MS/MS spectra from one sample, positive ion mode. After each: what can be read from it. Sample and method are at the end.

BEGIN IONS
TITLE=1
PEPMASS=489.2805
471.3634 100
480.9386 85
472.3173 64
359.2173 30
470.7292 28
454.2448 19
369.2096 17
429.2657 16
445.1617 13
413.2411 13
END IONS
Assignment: Tentative composition C26H42NaO7+. Some main peaks are unassigned, so the spectrum may be mixed. Elutes at 1.4 min.

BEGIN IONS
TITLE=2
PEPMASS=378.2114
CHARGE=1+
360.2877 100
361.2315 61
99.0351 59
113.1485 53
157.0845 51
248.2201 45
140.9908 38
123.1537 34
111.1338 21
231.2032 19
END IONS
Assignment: Unassigned. Elutes at 1.6 min.

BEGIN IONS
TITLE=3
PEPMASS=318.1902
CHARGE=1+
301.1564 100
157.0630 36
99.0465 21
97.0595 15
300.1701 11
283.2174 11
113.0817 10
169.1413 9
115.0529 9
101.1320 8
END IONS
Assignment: Tentative composition C15H28NO6+. A better scan would help confirm this. Some main peaks are unassigned, so the spectrum may be mixed. Elutes at 1.7 min.

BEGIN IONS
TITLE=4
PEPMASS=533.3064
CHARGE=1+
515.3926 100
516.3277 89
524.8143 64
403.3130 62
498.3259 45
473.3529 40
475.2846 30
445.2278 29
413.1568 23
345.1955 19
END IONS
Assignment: Tentative composition C28H46NaO8+. A better scan would help confirm this. Some main peaks are unassigned, so the spectrum may be mixed. Elutes at 1.8 min.

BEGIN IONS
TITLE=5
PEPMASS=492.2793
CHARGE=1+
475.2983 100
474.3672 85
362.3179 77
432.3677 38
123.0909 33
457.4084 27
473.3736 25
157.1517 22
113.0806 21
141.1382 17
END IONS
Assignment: Ion formula C23H42NO10+; adduct and structure open. A better scan would help confirm this. Some main peaks are unassigned, so the spectrum may be mixed. Elutes at 1.9 min.

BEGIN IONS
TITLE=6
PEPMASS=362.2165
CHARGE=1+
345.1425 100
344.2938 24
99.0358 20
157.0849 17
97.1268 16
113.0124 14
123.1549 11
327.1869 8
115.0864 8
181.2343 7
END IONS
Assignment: Ion formula C17H32NO7+; adduct and structure open. A better scan would help confirm this. Some main peaks are unassigned, so the spectrum may be mixed. Elutes at 2.0 min.

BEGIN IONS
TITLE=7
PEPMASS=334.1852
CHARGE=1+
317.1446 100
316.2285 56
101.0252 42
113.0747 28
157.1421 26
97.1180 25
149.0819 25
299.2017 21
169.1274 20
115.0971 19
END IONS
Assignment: Low-mass fragments fit 149.0819 C7H9N4+. Elutes at 2.3 min.

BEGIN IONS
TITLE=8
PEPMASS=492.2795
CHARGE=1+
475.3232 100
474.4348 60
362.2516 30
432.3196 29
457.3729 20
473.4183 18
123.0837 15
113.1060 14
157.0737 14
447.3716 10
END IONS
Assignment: Ion formula C23H42NO10+; adduct and structure open. A better scan would help confirm this. Some main peaks are unassigned, so the spectrum may be mixed. Elutes at 2.3 min.

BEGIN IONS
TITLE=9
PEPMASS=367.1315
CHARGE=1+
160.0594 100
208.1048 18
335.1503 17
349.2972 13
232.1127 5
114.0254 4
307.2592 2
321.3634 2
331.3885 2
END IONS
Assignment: [M+H]+ of C17H22N2O5S; best candidate, uncertain: COC(=O)C(NC(=O)Cc1ccccc1)C1NC(C(=O)O)C(C)(C)S1. A better scan would help confirm this. Estimated probability 0.67. Elutes at 2.4 min.
Assigned peaks: 160.0594: C6H10NO4+
Structure candidates for C17H22N2O5S [M+H]+, most likely first: COC(=O)C(NC(=O)Cc1ccccc1)C1NC(C(=O)O)C(C)(C)S1 0.67; something else 0.33

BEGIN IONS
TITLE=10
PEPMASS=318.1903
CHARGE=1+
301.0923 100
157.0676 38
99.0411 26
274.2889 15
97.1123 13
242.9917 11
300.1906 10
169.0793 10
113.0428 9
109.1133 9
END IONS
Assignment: Ion formula C15H28NO6+; adduct and structure open. A better scan would help confirm this. Some main peaks are unassigned, so the spectrum may be mixed. Elutes at 2.4 min.

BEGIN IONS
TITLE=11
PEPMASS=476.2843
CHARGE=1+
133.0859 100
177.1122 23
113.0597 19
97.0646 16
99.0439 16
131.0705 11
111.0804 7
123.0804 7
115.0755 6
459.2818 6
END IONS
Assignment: Tentative composition C23H42NO9+. Estimated probability 0.75. Elutes at 2.5 min.
Assigned peaks: 177.1122: C8H17O4+; 133.0859: C6H13O3+; 131.0705: C6H11O3+; 123.0804: C8H11O+; 115.0755: C6H11O2+; 113.0597: C6H9O2+; 111.0804: C7H11O+; 99.0439: C5H7O2+; 97.0646: C6H9O+

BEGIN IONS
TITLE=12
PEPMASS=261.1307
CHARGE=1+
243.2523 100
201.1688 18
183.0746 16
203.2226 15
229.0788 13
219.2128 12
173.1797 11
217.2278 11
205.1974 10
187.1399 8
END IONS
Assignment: Tentative composition C10H22NaO6+. This ion alone may not settle the call. Some main peaks are unassigned, so the spectrum may be mixed. Elutes at 2.6 min.

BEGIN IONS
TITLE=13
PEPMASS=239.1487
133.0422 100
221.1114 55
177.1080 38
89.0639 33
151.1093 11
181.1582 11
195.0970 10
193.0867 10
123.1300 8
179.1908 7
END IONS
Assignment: Ion formula C10H23O6+; adduct and structure open. A better scan would help confirm this. Some main peaks are unassigned, so the spectrum may be mixed. Elutes at 2.7 min.

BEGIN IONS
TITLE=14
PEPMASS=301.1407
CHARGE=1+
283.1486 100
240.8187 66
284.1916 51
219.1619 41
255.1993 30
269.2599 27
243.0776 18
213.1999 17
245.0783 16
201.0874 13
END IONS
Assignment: Tentative composition C16H22NaO4+. A better scan would help confirm this. Some main peaks are unassigned, so the spectrum may be mixed. Elutes at 2.7 min.

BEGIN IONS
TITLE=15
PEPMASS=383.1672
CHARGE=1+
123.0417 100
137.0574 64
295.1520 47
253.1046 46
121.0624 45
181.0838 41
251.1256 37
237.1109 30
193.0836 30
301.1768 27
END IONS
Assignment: Ion C17H28NaO8+, likely [M+Na]+ of C17H28O8; structure open. A better scan would help confirm this. Estimated probability 0.74. Elutes at 2.7 min.
Assigned peaks: 295.1520: C14H24NaO5+ loss of C3H4O3; 253.1046: C11H18NaO5+ loss of C6H10O3; 251.1256: C12H20NaO4+ loss of C5H8O4; 193.0836: C9H14NaO3+ loss of C8H14O5; 181.0838: C8H14NaO3+; 137.0574: C6H10NaO2+; 123.0417: C5H8NaO2+; 121.0624: C6H10NaO+

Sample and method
Source: Homo sapiens
Instrument: LTQ Orbitrap Velos
Material: hepatocarcinoma cell line cells
Treatment: mock infection (no virus)
Time: 72 h
Extract: chloroform/methanol lipid phase (MPLEx)
Method: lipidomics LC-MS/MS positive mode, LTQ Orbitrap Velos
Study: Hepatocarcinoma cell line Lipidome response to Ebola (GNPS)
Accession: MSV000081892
